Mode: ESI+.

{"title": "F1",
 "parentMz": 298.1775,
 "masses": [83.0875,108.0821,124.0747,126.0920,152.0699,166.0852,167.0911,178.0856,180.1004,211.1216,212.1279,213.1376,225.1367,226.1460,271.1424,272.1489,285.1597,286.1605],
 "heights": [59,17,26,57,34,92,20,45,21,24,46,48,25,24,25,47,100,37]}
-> Formula: undetermined. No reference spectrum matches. Observed at 251 s.

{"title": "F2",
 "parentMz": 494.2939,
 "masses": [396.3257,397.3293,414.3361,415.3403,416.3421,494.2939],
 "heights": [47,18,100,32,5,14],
 "ion": ["C27H42NO+","","C27H44NO2+","","","C27H44NO5S+ precursor"]}
-> Ion C27H44NO5S+, likely [M+H]+ of C27H43NO5S; structure open. Observed at 256 s.

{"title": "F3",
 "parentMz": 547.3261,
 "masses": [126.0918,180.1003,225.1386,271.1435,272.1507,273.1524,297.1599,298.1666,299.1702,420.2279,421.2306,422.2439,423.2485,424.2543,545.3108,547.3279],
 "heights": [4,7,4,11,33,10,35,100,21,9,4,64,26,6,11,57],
 "ion": ["C7H12NO+","","C15H17N2+","C16H19N2O2+","C16H20N2O2+•","","C18H21N2O2+","C18H22N2O2+•","","C25H30N3O3+","","C25H32N3O3+","","","","C32H43N4O4+ precursor"]}
-> Ion C32H43N4O4+, likely [M+H]+ of C32H42N4O4; structure open. A better scan would help confirm this. Observed at 263 s.

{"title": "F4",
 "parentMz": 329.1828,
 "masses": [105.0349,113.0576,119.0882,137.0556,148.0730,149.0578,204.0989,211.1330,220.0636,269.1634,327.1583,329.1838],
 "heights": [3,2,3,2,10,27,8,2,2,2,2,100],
 "ion": ["","C4H10NaO2+","","","C7H11NNaO+","C7H10NaO2+","C10H15NNaO2+","C12H19O3+","","C17H21N2O+","","C17H26N2NaO3+ precursor"]}
-> Best ion formula, uncertain: C17H26N2NaO3+. A better scan would help confirm this. Observed at 264 s.

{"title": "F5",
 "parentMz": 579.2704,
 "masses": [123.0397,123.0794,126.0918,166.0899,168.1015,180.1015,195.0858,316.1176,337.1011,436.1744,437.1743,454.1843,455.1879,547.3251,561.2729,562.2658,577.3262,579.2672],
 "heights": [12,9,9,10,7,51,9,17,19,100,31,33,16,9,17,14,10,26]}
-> Low-mass fragments fit 126.0918 C7H12NO+. Formula: undetermined. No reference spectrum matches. Observed at 275 s.

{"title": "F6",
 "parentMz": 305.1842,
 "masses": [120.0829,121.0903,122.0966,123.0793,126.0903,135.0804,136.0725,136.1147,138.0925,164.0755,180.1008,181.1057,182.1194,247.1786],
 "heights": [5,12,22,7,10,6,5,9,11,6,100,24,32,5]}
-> Low-mass fragments fit 135.0804 C9H11O+, 122.0966 C8H12N+. Formula: undetermined. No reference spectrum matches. Observed at 276 s.

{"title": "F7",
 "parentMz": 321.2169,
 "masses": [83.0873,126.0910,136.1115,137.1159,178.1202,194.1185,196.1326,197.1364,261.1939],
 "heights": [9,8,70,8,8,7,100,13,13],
 "ion": ["","C7H12NO+","C9H14N+","","","","C11H18NO2+","",""]}
-> Best ion formula, uncertain: C18H29N2O3+. Observed at 277 s.

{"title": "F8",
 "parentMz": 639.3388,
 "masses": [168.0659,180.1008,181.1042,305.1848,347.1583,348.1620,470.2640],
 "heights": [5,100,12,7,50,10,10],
 "ion": ["C8H10NO3+","C10H14NO2+","","C17H25N2O3+","C18H23N2O5+","","C26H36N3O5+"]}
-> Ion C34H47N4O8+, likely [M+H]+ of C34H46N4O8; structure open. Class: Tetrapyrroles and derivatives. Observed at 284 s.

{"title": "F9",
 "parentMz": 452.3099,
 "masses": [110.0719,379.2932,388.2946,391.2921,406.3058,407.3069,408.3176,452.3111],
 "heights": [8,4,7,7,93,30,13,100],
 "ion": ["C5H8N3+","","C23H38N3O2+","","C23H40N3O3+","","","C24H42N3O5+ precursor"]}
-> Ion C24H42N3O5+, likely [M+H]+ of C24H41N3O5; structure open. Observed at 284 s.
Structure candidates for C24H41N3O5 [M+H]+, most likely first: 0.17 O=C(O)CCCCCCCCCCCCCCCCC(=O)NC(Cc1cnc[nH]1)C(=O)O (in silico); 0.83 other

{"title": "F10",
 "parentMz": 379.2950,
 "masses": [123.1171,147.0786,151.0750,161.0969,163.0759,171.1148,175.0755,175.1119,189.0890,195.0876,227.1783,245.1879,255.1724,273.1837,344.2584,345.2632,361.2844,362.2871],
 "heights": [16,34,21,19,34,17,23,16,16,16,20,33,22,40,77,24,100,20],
 "ion": ["C9H15+","","C9H11O2+","C11H13O+","C10H11O2+","","C11H11O2+","C12H15O+","","","","","","","C22H34NO2+","","C22H37N2O2+",""]}
-> Best ion formula, uncertain: C22H39N2O3+. A better scan would help confirm this. Observed at 289 s.

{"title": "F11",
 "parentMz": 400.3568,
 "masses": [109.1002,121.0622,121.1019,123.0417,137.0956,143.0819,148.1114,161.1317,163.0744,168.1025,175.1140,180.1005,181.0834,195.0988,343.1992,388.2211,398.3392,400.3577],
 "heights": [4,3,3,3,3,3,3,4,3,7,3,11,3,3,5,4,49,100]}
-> Best ion formula, uncertain: C27H46NO+. Observed at 297 s.

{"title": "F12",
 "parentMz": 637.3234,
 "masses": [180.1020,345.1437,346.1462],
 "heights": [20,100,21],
 "ion": ["C10H14NO2+","C18H21N2O5+",""]}
-> Best ion formula, uncertain: C34H45N4O8+. Observed at 318 s.

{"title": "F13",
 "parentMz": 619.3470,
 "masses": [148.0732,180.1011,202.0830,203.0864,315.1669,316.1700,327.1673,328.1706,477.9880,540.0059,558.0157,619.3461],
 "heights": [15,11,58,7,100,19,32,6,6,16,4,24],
 "ion": ["C7H11NNaO+","C10H14NO2+","","","","","","","","","","C33H48N4NaO6+ precursor"]}
-> Likely Stercobilinogen, CCC1C(=O)NC(Cc2[nH]c(Cc3[nH]c(CC4NC(=O)C(C)C4CC)c(C)c3CCC(=O)O)c(CCC(=O)O)c2C)C1C (C33H48N4O6, [M+Na]+). Observed at 325 s.
Structure candidates for C33H48N4O6 [M+Na]+, most likely first: 0.71 Stercobilinogen, CCC1C(=O)NC(Cc2[nH]c(Cc3[nH]c(CC4NC(=O)C(C)C4CC)c(C)c3CCC(=O)O)c(CCC(=O)O)c2C)C1C; 0.29 other

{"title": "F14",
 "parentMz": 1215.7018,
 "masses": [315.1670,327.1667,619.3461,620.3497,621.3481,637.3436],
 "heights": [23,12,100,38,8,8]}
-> Best ion formula, uncertain: C66H96N8NaO12+. Some main peaks are unassigned, so the spectrum may be mixed. Observed at 326 s.

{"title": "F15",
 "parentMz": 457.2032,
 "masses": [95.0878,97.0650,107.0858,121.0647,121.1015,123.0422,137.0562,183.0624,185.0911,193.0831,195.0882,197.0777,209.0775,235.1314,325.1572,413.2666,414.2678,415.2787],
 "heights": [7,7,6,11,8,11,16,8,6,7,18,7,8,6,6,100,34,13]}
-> Low-mass fragments fit 121.1015 C9H13+, 121.0647 C8H9O+, 107.0858 C8H11+, 97.0650 C6H9O+. Formula: undetermined. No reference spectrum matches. Observed at 340 s.

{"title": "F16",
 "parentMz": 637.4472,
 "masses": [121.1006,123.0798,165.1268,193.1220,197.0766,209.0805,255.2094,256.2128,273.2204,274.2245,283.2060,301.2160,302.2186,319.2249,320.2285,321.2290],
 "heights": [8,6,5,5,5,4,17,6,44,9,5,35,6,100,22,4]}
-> Ion formula C40H61O6+; adduct and structure open. Observed at 356 s.

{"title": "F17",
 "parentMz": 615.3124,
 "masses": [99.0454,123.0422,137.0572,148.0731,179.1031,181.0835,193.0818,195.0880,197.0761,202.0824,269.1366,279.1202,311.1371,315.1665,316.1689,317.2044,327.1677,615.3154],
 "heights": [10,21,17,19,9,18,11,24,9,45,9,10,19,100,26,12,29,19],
 "ion": ["","","C6H10NaO2+","C7H11NNaO+","","C8H14NaO3+","C6H13N2O5+","C8H11N4O2+","C5H13N2O6+","C7H12N3O4+","","","C16H20N2NaO3+","","","C13H30N2NaO5+","C17H24N2NaO3+","C33H44N4NaO6+ precursor"]}
-> Ion C33H44N4NaO6+, likely [M+Na]+ of C33H44N4O6; structure open. Class: Tetrapyrroles and derivatives. A better scan would help confirm this. Observed at 404 s.
Structure candidates for C33H44N4O6 [M+Na]+, most likely first: 0.12 C=CC1=C(C)C(Cc2[nH]c(CC3=C(CCC(=O)O)C(C)C(=CC4NC(=O)C(C)C4CC)N3)c(CCC(=O)O)c2C)NC1=O; 0.88 other

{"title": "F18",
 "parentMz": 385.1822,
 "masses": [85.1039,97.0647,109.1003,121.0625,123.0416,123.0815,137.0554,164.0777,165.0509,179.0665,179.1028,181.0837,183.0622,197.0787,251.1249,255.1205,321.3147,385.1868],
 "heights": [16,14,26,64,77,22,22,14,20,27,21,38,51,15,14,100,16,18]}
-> Low-mass fragments fit 109.1003 C8H13+, 97.0647 C6H9O+. Formula: undetermined. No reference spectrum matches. Observed at 593 s.

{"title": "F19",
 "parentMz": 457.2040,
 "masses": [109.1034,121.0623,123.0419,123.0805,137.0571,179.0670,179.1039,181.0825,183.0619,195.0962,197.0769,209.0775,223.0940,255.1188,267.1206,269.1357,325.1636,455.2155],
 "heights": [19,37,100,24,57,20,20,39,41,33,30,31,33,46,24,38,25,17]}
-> Precursor loses C5H8O4 to 325.1636. Low-mass fragments fit 123.0805 C8H11O+. Formula: undetermined. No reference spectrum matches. Observed at 594 s.

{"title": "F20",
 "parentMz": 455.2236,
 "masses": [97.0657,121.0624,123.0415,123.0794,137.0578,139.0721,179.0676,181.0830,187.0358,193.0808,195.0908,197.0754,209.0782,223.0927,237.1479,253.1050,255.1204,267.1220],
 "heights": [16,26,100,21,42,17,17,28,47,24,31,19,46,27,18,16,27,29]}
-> Formula: undetermined. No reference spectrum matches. Observed at 607 s.

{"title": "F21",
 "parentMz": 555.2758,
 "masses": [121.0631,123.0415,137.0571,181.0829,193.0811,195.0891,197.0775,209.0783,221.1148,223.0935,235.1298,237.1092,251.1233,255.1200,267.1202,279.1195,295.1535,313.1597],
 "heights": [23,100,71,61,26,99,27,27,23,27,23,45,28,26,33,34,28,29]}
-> Formula: undetermined. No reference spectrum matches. Observed at 609 s.

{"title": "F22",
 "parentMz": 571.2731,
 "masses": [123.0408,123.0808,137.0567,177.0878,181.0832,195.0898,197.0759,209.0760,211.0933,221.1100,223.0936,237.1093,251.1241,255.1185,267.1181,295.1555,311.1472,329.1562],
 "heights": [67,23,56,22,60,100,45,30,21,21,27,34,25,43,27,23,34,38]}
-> Low-mass fragments fit 123.0808 C8H11O+. Formula: undetermined. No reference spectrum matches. Observed at 613 s.

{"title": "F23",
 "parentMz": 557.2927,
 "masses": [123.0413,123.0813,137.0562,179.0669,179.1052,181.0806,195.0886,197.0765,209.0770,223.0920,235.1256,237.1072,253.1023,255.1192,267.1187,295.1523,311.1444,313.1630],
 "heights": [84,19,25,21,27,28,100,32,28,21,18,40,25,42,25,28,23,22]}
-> Formula: undetermined. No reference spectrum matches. Observed at 614 s.

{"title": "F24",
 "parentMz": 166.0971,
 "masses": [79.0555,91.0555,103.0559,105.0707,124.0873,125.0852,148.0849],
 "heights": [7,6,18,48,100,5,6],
 "ion": ["","","","","C6H10N3+","",""]}
-> Best ion formula, uncertain: C8H12N3O+. The call may need more than this one scan. Observed at 641 s.

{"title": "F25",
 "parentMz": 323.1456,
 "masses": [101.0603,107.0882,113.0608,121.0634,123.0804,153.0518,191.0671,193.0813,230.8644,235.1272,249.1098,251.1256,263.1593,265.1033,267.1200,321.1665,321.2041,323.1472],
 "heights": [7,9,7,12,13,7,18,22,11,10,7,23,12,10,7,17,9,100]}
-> Best ion formula, uncertain: C15H24NaO6+. Observed at 651 s.

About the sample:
Source: Homo sapiens
Acquired on: maXis
Preparation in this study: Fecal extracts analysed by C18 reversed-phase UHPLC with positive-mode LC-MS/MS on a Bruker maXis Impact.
Material: feces
Treatment: baseline before ketone supplementation
Method: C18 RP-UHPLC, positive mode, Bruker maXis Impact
Time: baseline
Title: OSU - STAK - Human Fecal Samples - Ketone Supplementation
Keywords: fecal, ketone, human
